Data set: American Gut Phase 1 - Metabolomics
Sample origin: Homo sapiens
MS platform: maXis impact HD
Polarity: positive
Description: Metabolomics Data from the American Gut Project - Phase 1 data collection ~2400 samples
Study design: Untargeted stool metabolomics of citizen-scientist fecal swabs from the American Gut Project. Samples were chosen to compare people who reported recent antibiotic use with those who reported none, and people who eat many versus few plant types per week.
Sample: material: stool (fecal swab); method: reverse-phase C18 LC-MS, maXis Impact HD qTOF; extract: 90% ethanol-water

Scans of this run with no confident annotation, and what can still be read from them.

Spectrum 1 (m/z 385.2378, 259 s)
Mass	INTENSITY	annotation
385.2372	7446	C24H33O4+ (precursor)
368.2293	1875
367.2268	10000	C24H31O3+
350.2184	1500
349.2158	3992	C24H29O2+
340.2305	1206
339.2305	6016	C23H31O2+
321.2189	3574	C23H29O+
303.2115	1486
257.1512	1132
211.1451	1515
197.1316	2147	C15H17+
195.1137	1243
159.1192	1265
What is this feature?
Ion formula C24H33O4+; adduct and structure open. This scan alone may not settle the call.

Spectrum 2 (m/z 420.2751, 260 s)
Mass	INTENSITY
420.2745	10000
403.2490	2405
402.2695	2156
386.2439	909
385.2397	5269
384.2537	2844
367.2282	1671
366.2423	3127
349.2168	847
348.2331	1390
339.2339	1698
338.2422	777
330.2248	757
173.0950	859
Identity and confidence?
Ion formula C24H38NO5+; adduct and structure open.

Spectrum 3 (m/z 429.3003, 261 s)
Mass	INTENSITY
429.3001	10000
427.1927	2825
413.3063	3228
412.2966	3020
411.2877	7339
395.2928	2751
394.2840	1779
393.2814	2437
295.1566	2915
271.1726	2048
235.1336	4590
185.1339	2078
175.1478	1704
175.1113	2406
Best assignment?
Ion formula C27H41O4+; adduct and structure open.

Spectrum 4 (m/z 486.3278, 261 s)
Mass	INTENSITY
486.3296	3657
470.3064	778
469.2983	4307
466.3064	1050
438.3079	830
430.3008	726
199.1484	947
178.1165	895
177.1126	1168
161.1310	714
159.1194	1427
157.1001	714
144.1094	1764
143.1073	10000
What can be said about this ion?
Ion formula C22H48NO10+; adduct and structure open. This scan alone may not settle the call.

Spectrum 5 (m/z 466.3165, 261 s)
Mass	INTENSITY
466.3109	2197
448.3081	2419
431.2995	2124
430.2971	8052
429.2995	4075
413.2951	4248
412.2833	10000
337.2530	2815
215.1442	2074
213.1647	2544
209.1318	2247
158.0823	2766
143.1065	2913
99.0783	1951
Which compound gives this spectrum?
Ion formula C26H44NO6+; adduct and structure open.

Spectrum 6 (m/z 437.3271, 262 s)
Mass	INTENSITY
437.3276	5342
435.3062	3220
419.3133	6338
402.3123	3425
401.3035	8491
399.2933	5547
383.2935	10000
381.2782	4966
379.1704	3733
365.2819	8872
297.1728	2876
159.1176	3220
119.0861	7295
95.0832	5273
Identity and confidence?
Candidate ion formulas, none certain: C26H45O5+ 0.89. If right, neutral C26H44O5, [M+H]+. If C26H45O5+: assigned ions: 419.3133 C26H43O4+, 401.3035 C26H41O3+, 383.2935 C26H39O2+, 365.2819 C26H37O+, 119.0861 C9H11+. Neutral losses: 2 H2O to 401.3035, 3 H2O to 383.2935.

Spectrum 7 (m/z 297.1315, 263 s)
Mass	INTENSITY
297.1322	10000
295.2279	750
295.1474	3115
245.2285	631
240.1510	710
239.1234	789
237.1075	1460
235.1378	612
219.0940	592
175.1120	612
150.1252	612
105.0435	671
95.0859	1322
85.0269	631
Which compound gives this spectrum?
Low-mass fragments fit 95.0859 C7H11+.

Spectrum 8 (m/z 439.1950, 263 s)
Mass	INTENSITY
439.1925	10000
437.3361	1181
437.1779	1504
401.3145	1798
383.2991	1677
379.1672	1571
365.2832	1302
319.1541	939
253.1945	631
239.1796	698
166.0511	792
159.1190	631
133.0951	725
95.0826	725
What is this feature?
Ion formula probably C20H32NaO9+. This scan alone may not settle the call.

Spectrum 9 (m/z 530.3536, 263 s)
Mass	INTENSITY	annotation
530.3558	3521	C24H52NO11+ (precursor)
528.2852	767
527.2833	605
514.3242	1268
513.3224	1882
511.3481	558
287.1985	624	C19H27O2+
237.1505	577
221.1427	587
199.1224	605
143.1056	10000	C8H15O2+
133.0847	1996	C6H13O3+
124.0800	804
89.0586	1183	C4H9O2+
Annotation?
Ion formula probably C24H52NO11+.

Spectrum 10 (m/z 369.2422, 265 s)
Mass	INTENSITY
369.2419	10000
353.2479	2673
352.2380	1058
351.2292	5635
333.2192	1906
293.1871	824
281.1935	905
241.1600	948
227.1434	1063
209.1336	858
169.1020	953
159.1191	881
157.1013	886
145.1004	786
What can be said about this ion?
Ion formula C24H33O3+; adduct and structure open.

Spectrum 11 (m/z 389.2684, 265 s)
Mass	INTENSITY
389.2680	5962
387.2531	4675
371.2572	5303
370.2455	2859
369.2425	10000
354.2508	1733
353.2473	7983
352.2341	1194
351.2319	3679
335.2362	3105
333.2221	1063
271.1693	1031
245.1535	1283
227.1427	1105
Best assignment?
Ion formula C24H37O4+; adduct and structure open. Possibly formed in the source.

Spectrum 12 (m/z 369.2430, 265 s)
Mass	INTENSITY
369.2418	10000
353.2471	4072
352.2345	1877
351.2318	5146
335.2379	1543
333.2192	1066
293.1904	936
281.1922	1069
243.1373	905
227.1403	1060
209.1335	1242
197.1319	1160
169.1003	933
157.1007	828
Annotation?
Ion formula C24H33O3+; adduct and structure open. This scan alone may not settle the call.

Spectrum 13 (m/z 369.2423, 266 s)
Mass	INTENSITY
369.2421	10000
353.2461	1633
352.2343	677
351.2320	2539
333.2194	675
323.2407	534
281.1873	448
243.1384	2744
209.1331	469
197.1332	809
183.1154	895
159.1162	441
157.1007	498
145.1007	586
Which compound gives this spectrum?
Ion formula C24H33O3+; adduct and structure open. This scan alone may not settle the call.

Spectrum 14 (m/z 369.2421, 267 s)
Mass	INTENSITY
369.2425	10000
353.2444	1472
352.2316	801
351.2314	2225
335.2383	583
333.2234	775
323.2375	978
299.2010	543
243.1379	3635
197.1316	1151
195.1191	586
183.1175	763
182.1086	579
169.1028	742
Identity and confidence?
Ion formula C24H33O3+; adduct and structure open. This scan alone may not settle the call.

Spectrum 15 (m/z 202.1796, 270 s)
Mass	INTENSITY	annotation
202.1807	10000	C11H24NO2+ (precursor)
184.1680	2391
175.1877	894
174.1850	8105	C10H24NO+
146.0742	435
86.0628	386
What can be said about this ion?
C11H24NO2+; most likely C11H23NO2 as [M+H]+. No structure assigned. This scan alone may not settle the call.
